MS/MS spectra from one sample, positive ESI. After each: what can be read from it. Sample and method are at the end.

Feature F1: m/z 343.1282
Big peaks (>40%): m/z 163.0758 [C10H11O2+]
Mid-size peaks (10-40%): m/z 105.0345, 164.0781
Small peaks (<10%): m/z 79.8958, 81.0698, 123.0425, 135.0483, 137.0620, 149.0684, 162.9981, 181.0471, 228.0489, 240.0551, 257.1084, 272.2426, 273.0946, 281.1354, 284.0079, 285.0469, 287.0271, 317.0808, 317.1214
Assignment: C18H19N2O5+; most likely C18H18N2O5 as [M+H]+. No structure assigned. (p = 0.79). Retention time: 2.3 min.

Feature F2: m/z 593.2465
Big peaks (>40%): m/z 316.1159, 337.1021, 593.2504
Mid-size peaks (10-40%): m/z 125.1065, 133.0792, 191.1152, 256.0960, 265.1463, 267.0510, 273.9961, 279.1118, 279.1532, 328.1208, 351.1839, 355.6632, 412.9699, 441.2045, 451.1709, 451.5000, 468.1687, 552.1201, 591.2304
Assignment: Low-mass fragments fit 125.1065 C7H13N2+. Retention time: 3.3 min.

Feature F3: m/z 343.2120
Big peaks (>40%): m/z 163.0744 [C10H11O2+]
Mid-size peaks (10-40%): m/z 105.0335 [C7H5O+], 164.0846
Small peaks (<10%): m/z 83.0297, 99.0443 [C5H7O2+], 123.0779, 132.0559, 140.0531, 163.0378, 167.0958, 173.0659, 191.0980, 223.1708, 245.0814, 256.0816, 271.1704, 288.1852, 291.1599 [C17H23O4+ (CH8O2 lost)], 317.1653, 325.1587, 341.1880, 341.2163
Assignment: Ion formula probably C18H31O6+. Another ion of the same compound would help confirm this. (p = 0.64). Retention time: 3.5 min.

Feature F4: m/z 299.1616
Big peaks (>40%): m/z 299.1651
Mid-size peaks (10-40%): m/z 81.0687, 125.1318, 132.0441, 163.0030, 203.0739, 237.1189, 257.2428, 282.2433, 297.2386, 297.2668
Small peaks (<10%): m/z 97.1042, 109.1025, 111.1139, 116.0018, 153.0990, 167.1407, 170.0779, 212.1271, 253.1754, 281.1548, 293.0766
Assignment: Low-mass fragments fit 125.1318 C9H17+. Retention time: 5.8 min.

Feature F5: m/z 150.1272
Big peaks (>40%): m/z 150.1276 [C10H16N+ (precursor)]
Mid-size peaks (10-40%): m/z 135.1037 [C9H13N+•]
Small peaks (<10%): m/z 95.0495, 96.0801 [C6H10N+ (C4H6 lost)], 105.0401, 120.0738, 129.0134, 134.0945, 136.1075
Assignment: Ion formula probably C10H16N+. This scan alone may not settle the call. (p = 0.86). Retention time: 6.8 min.

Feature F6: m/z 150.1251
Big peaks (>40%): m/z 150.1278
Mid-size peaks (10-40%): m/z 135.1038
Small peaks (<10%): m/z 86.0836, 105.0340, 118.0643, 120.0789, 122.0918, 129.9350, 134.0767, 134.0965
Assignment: No confident match or formula. Retention time: 7.2 min.

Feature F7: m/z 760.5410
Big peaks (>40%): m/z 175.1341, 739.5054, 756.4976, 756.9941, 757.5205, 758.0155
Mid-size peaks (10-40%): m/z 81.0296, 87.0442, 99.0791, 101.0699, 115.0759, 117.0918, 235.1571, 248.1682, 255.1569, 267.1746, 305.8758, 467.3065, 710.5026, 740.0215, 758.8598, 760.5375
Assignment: Low-mass fragments fit 115.0759 C6H11O2+, 101.0699 C4H9N2O+, 87.0442 C4H7O2+. Retention time: 9.2 min.

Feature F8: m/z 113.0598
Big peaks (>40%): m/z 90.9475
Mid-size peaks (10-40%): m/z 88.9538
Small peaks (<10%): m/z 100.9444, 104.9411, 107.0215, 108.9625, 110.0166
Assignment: C6H9O2+; most likely C6H8O2 as [M+H]+. No structure assigned. Much of the strong signal is not assigned to this ion. Retention time: 11.7 min.

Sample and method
Organism or sample type: Homo sapiens
Acquired on: maXis
Study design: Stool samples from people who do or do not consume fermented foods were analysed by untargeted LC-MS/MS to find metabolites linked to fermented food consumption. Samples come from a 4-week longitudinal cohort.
This injection: material: feces
Data set: Danone fermentation study
